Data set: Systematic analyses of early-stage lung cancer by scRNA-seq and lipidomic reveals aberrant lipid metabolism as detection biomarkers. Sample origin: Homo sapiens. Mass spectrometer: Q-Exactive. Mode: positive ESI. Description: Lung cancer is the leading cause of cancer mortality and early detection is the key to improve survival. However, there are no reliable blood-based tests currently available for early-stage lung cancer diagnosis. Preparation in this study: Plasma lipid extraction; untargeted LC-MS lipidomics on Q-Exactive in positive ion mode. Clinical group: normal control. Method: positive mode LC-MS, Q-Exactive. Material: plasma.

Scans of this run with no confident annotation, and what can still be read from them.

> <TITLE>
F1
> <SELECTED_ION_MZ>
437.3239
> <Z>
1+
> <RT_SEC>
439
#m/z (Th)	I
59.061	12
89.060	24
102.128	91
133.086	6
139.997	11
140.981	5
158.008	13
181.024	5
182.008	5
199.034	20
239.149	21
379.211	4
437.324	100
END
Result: Low-mass fragments fit 102.128 C6H16N+, 89.060 C4H9O2+, 59.061 C2H7N2+. Commonly read as 89.060 (polyethylene glycol unit), though other structures fit. No confident formula. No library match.

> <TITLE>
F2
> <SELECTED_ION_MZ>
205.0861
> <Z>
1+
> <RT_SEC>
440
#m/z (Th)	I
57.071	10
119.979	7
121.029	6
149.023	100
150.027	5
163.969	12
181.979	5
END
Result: Tentatively Monobutyl phthalate, CCCCOC(=O)c1ccccc1C(=O)O or a related isomer (C12H14O4, [M+H-H2O]+). Likely class: Benzene and substituted derivatives.
Assigned peaks: m/z 149.023 C8H5O3+ (loss of C4H8) | m/z 121.029 C7H5O2+ (loss of C5H8O) | m/z 57.071 C4H9+ (loss of C8H4O3)
Possible structures for C12H14O4 [M+H-H2O]+ (probability): Monobutyl phthalate, CCCCOC(=O)c1ccccc1C(=O)O 0.21 | none of these 0.79

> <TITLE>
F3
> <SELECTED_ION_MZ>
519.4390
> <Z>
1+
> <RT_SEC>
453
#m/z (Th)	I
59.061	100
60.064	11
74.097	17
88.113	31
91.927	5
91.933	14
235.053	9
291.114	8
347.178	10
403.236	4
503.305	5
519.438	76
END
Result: Ion formula C31H60NaO4+; adduct and structure open. Another ion of the same compound would help confirm this. Some main peaks are unassigned, so the spectrum may be mixed.

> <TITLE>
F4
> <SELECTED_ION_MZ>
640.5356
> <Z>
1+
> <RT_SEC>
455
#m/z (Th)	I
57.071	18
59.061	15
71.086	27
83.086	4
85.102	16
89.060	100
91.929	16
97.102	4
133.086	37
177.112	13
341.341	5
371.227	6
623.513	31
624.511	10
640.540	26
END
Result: Tentatively CCCCCCCCCCCCCCCCCCOCCOCCOCCOCCOCCOCCOCCOCCO or a related isomer (C34H70O9, [M+NH4]+). Likely class: Organooxygen compounds.
Assigned peaks: m/z 640.540 C34H74NO9+ (precursor) | m/z 624.511 C33H70NO9+ (loss of CH4) | m/z 623.513 C34H71O9+ (loss of NH3) | m/z 371.227 C16H35O9+ | m/z 341.341 C22H45O2+ | m/z 97.102 C7H13+ | m/z 85.102 C6H13+ | m/z 83.086 C6H11+ | m/z 71.086 C5H11+ | m/z 57.071 C4H9+
Possible structures for C34H70O9 [M+NH4]+ (probability): CCCCCCCCCCCCCCCCCCOCCOCCOCCOCCOCCOCCOCCOCCO 0.61 | none of these 0.39

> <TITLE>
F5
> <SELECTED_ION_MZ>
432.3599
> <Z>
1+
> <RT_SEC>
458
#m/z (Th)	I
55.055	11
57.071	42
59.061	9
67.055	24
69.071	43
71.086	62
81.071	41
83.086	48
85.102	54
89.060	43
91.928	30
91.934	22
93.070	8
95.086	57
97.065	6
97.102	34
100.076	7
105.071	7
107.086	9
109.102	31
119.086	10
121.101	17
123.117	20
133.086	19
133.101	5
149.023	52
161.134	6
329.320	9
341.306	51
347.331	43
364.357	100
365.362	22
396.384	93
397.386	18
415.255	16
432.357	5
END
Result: Losses from the precursor: HCl to 396.384. Low-mass fragments fit 161.134 C12H17+, 123.117 C9H15+, 121.101 C9H13+, 119.086 C9H11+, 109.102 C8H13+, 107.086 C8H11+, 105.071 C8H9+, 97.102 C7H13+, 95.086 C7H11+, 93.070 C7H9+, 89.060 C4H9O2+, 85.102 C6H13+, 83.086 C6H11+, 81.071 C6H9+, 71.086 C5H11+, 69.071 C5H9+, 67.055 C5H7+, 59.061 C2H7N2+, 57.071 C4H9+, 55.055 C4H7+. Commonly read as 89.060 (polyethylene glycol unit), though other structures fit. No confident formula. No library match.

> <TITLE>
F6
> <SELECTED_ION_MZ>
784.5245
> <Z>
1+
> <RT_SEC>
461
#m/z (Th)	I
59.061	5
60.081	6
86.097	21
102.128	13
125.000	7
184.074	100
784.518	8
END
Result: Low-mass fragments fit 102.128 C6H16N+, 86.097 C5H12N+, 60.081 C3H10N+, 59.061 C2H7N2+. No confident formula. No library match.

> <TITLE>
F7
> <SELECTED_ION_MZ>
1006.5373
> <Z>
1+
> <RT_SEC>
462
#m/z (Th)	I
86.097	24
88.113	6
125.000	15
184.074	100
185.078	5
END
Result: Low-mass fragments fit 88.113 C5H14N+, 86.097 C5H12N+. No confident formula. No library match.

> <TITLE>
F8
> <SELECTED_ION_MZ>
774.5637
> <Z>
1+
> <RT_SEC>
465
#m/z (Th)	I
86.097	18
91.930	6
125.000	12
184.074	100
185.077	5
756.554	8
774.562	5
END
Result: Likely formula C42H80NO9P ([M+H]+, ion C42H81NO9P+). Likely class: Glycerophospholipids.
Assigned peaks: m/z 774.562 C42H81NO9P+ (precursor) | m/z 756.554 C42H79NO8P+ (loss of H2O) | m/z 125.000 C2H6O4P+ | m/z 86.097 C5H12N+
